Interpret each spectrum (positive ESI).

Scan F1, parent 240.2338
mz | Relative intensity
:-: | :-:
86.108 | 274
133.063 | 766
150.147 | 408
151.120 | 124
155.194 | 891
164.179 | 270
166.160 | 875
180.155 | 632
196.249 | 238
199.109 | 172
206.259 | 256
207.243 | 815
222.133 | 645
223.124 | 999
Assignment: Best ion formula, uncertain: C15H30NO+. This scan alone may not settle the call. Some main peaks are unassigned, so the spectrum may be mixed. Observed at 5.3 min.

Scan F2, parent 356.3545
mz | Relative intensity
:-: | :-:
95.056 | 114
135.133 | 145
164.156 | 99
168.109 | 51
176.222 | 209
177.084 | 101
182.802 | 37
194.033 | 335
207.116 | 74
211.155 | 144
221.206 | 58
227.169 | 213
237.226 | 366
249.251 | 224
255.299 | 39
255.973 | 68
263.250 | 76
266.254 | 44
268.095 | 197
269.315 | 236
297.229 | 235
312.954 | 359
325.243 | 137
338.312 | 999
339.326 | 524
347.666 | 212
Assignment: Composition C22H46NO2+; not identified further. Some main peaks are unassigned, so the spectrum may be mixed. Observed at 5.2 min.

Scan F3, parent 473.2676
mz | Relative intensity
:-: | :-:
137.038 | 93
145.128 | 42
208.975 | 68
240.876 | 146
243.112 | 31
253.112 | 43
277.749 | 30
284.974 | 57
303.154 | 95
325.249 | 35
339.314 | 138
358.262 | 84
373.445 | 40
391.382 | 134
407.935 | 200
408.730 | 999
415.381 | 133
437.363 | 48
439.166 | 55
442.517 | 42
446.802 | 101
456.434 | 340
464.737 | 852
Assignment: Best ion formula, uncertain: C26H37N2O6+. This scan alone may not settle the call. Some main peaks are unassigned, so the spectrum may be mixed. Observed at 5.3 min.

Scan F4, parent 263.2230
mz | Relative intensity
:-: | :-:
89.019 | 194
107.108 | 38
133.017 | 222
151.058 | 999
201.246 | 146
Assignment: Composition C14H31O4+; not identified further. This scan alone may not settle the call. Some main peaks are unassigned, so the spectrum may be mixed. Observed at 5.1 min.

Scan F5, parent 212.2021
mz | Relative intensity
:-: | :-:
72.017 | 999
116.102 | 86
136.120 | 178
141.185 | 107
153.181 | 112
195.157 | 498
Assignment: Best ion formula, uncertain: C13H26NO+. Some main peaks are unassigned, so the spectrum may be mixed. Observed at 5.4 min.

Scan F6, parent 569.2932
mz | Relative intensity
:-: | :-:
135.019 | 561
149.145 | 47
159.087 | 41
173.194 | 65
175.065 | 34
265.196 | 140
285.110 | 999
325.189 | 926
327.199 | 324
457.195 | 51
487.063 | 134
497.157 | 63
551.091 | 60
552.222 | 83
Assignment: Best ion formula, uncertain: C36H41O6+. This scan alone may not settle the call. Some main peaks are unassigned, so the spectrum may be mixed. Observed at 5.4 min.

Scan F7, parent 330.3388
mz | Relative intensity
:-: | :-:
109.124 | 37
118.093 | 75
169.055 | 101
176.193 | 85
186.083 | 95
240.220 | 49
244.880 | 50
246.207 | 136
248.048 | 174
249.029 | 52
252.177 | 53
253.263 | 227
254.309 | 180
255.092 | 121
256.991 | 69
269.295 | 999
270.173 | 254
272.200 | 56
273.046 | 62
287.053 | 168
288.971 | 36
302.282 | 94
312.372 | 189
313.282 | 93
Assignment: Best ion formula, uncertain: C20H44NO2+. Some main peaks are unassigned, so the spectrum may be mixed. Observed at 5.3 min.

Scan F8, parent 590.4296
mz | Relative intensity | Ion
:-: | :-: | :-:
95.025 | 48 | 
99.989 | 63 | 
121.066 | 120 | C8H9O+
131.071 | 60 | C6H11O3+
133.087 | 999 | 
135.875 | 52 | 
147.081 | 86 | C10H11O+
149.097 | 76 | C10H13O+
159.889 | 52 | 
163.112 | 79 | C11H15O+
165.092 | 297 | C10H13O2+
173.174 | 53 | 
177.112 | 245 | 
191.107 | 79 | 
209.118 | 120 | C12H17O3+
225.061 | 57 | 
247.208 | 356 | C17H27O+
257.743 | 53 | 
291.234 | 548 | C19H31O2+
Assignment: Tentatively CCCCCCCCCc1ccc(OCCOCCOCCOCCOCCOCCOCCOCCO)cc1 or a related isomer (C31H56O9, [M+NH4]+). Confidence 0.52. Observed at 5.5 min.
Ranked candidates for C31H56O9 [M+NH4]+: CCCCCCCCCc1ccc(OCCOCCOCCOCCOCCOCCOCCOCCO)cc1: 0.29; CCC(C)CCC(CC)c1ccc(OCCOCCOCCOCCOCCOCCOCCOCCO)cc1: 0.04; CCCCCCC(C)(C)c1ccc(OCCOCCOCCOCCOCCOCCOCCOCCO)cc1: 0.04; CCCCC(CCCC)c1ccc(OCCOCCOCCOCCOCCOCCOCCOCCO)cc1: 0.03; none of these: 0.60

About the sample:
Sample origin: Homo sapiens
Instrument: LTQ Orbitrap Velos
Time: 48 h
Material: cells
Strain: HEK293T
Treatment: viral protein orf7a plasmid
Dataset: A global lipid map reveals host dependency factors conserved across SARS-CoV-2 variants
